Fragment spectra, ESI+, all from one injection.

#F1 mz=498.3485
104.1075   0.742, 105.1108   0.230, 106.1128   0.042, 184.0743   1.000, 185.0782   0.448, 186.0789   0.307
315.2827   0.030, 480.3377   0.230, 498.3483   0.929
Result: Composition C24H51NO7P+; not identified further. Class: Glycerophospholipids. The selected precursor is its M+2 isotope peak. Estimated probability 0.92. tR 7.8 min.

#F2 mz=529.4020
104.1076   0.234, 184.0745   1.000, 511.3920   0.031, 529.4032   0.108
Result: Candidate ion formulas, none certain: C32H53N2O4+ (score 0.89, explains 94%). Fragments with one fitting formula: 104.1076 C5H14NO+. tR 7.8 min.

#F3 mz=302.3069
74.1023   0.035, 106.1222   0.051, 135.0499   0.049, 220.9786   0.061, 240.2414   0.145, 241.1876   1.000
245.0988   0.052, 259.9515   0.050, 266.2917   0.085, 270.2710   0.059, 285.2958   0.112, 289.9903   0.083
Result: Composition C18H40NO2+; not identified further. Much of the strong signal is not assigned to this ion. tR 7.8 min.

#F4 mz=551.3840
104.1075   0.558 [C5H14NO+], 146.9826   0.080, 184.0744   0.129 [C10H11NNaO+], 346.3350   0.046, 492.3104   1.000 [C29H43NNaO4+], 551.3848   0.119 [C32H52N2NaO4+ (precursor)]
Result: Tentative composition C32H52N2NaO4+. Another ion of the same compound would help confirm this. Estimated probability 0.75. tR 7.8 min.

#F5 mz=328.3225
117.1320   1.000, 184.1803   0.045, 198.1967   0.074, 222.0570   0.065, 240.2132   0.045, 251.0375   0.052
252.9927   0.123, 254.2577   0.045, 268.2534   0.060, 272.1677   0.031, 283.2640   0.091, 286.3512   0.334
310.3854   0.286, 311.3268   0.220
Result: Tentative composition C20H42NO2+. Much of the strong signal is not assigned to this ion. tR 7.9 min.

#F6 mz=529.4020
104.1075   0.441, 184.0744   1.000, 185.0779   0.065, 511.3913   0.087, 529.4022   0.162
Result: Candidate ion formulas, none certain: C32H53N2O4+ (score 0.83, explains 72%); C25H58N2O7P+ (score 0.14, explains 89%). Assuming C32H53N2O4+: main product ions: 511.3913 C32H51N2O3+, 104.1075 C5H14NO+. tR 7.9 min.

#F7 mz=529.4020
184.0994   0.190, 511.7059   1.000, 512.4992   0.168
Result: Tentative composition C32H53N2O4+. A better scan would help confirm this. Much of the strong signal is not assigned to this ion. tR 8.0 min.

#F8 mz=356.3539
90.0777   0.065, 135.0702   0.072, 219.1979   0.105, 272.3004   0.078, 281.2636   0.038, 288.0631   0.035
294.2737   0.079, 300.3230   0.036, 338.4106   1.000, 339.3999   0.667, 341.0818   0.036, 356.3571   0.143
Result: Tentative composition C22H46NO2+. Much of the strong signal is not assigned to this ion. tR 8.0 min.

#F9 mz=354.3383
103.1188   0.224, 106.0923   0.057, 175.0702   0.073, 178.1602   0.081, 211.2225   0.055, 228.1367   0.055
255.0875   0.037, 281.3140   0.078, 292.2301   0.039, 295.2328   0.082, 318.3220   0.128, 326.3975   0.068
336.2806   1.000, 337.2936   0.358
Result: Tentative composition C22H44NO2+. A better scan would help confirm this. Much of the strong signal is not assigned to this ion. tR 8.0 min.

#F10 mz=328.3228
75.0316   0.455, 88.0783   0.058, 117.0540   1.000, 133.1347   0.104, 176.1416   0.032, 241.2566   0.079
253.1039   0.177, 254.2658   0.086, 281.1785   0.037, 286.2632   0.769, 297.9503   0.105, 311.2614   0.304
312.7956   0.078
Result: Tentative composition C20H42NO2+. Much of the strong signal is not assigned to this ion. tR 8.1 min.

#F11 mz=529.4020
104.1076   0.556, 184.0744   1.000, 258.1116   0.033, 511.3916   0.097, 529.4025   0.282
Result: Candidate ion formulas, none certain: C32H53N2O4+ (score 0.85, explains 93%); C25H58N2O7P+ (score 0.15, explains 100%). The first would be C32H52N2O4 as [M+H]+. Assuming C32H53N2O4+: assigned ions: 511.3916 C32H51N2O3+, 104.1076 C5H14NO+. tR 8.2 min.

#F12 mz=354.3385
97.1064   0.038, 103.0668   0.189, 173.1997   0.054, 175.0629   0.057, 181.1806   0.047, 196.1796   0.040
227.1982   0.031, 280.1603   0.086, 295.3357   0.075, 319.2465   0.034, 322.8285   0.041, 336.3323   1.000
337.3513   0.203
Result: Tentative composition C22H44NO2+. tR 8.2 min.

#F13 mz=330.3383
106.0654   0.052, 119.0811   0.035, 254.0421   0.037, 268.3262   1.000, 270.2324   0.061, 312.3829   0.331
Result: Tentative composition C20H44NO2+. Much of the strong signal is not assigned to this ion. tR 8.2 min.

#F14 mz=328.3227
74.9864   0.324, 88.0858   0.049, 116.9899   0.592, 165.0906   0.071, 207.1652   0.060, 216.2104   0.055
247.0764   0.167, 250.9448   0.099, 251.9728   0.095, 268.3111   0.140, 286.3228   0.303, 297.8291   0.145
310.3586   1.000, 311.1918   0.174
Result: Tentative composition C20H42NO2+. Much of the strong signal is not assigned to this ion. tR 8.3 min.

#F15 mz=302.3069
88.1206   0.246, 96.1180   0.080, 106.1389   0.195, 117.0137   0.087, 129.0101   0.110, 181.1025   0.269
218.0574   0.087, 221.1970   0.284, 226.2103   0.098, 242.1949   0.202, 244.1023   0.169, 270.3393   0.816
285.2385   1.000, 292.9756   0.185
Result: Composition C18H40NO2+; not identified further. Much of the strong signal is not assigned to this ion. tR 8.3 min.

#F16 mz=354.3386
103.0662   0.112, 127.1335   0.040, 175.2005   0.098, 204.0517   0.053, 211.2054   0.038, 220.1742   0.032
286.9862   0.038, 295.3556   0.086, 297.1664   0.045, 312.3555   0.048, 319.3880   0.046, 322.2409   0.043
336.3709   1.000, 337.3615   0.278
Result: Tentative composition C22H44NO2+. Much of the strong signal is not assigned to this ion. tR 8.4 min.

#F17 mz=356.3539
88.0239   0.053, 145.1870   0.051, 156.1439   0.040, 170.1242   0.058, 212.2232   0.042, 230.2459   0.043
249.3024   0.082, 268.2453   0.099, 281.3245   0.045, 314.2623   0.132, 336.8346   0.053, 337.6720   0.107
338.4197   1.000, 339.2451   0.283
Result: Tentative composition C22H46NO2+. Much of the strong signal is not assigned to this ion. tR 8.5 min.

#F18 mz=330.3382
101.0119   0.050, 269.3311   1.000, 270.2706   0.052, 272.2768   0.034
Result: Tentative composition C20H44NO2+. tR 8.5 min.

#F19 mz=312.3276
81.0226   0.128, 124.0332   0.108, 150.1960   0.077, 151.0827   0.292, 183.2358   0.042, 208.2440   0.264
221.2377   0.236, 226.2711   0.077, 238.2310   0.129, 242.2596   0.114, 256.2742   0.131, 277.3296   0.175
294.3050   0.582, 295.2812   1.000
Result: Composition C20H42NO+; not identified further. A better scan would help confirm this. Much of the strong signal is not assigned to this ion. tR 8.6 min.

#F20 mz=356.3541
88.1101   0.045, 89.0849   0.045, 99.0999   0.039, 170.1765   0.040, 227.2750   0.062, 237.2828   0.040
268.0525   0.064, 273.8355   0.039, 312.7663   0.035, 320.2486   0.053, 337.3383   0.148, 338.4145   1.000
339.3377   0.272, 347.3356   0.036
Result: Composition C22H46NO2+; not identified further. Much of the strong signal is not assigned to this ion. tR 8.6 min.

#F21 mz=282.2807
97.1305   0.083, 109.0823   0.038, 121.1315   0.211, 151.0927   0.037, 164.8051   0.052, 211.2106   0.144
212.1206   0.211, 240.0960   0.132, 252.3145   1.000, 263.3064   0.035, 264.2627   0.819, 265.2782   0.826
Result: Composition C18H36NO+; not identified further. A better scan would help confirm this. Much of the strong signal is not assigned to this ion. tR 8.6 min.

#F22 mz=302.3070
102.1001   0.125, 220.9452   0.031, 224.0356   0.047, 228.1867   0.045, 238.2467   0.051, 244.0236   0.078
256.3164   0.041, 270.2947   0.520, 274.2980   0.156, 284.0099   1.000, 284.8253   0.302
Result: Tentative composition C18H40NO2+. Much of the strong signal is not assigned to this ion. tR 8.7 min.

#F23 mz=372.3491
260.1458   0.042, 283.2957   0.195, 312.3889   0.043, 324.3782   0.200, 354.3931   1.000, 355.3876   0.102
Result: Tentative composition C22H46NO3+. Much of the strong signal is not assigned to this ion. tR 8.7 min.

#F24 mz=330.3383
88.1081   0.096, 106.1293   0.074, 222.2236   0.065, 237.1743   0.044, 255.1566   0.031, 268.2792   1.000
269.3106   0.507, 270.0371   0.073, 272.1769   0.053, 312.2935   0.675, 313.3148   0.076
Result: Tentative composition C20H44NO2+. Much of the strong signal is not assigned to this ion. tR 8.7 min.

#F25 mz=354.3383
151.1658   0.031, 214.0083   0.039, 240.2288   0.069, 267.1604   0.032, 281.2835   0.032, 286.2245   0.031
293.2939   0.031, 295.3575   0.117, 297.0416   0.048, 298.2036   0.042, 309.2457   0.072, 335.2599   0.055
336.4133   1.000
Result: Tentative composition C22H44NO2+. A better scan would help confirm this. Much of the strong signal is not assigned to this ion. tR 8.7 min.

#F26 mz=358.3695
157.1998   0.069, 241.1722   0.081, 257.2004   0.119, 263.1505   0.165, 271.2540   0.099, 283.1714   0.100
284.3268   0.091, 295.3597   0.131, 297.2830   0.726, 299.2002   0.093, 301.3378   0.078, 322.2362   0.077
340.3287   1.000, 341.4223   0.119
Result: Tentative composition C22H48NO2+. Much of the strong signal is not assigned to this ion. tR 8.8 min.

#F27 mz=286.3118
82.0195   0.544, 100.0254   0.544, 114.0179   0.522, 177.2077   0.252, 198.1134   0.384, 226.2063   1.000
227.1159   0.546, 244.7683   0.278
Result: Tentative composition C18H40NO+. Much of the strong signal is not assigned to this ion. tR 8.8 min.

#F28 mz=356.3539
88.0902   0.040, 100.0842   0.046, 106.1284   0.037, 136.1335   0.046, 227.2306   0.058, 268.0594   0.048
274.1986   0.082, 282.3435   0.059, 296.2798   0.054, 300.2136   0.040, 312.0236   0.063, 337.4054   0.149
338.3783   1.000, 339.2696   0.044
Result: Composition C22H46NO2+; not identified further. Much of the strong signal is not assigned to this ion. tR 8.8 min.

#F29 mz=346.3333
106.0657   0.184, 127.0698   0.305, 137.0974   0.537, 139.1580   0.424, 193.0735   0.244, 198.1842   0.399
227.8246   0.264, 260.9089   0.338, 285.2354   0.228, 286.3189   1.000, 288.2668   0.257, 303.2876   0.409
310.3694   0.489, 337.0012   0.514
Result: Tentative composition C20H44NO3+. Much of the strong signal is not assigned to this ion. tR 8.9 min.

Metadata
Species: Homo sapiens
MS platform: LTQ Orbitrap Velos
Run details: time: 48 h; strain: HEK293T; material: cells; treatment: viral protein NSP6 plasmid
Project: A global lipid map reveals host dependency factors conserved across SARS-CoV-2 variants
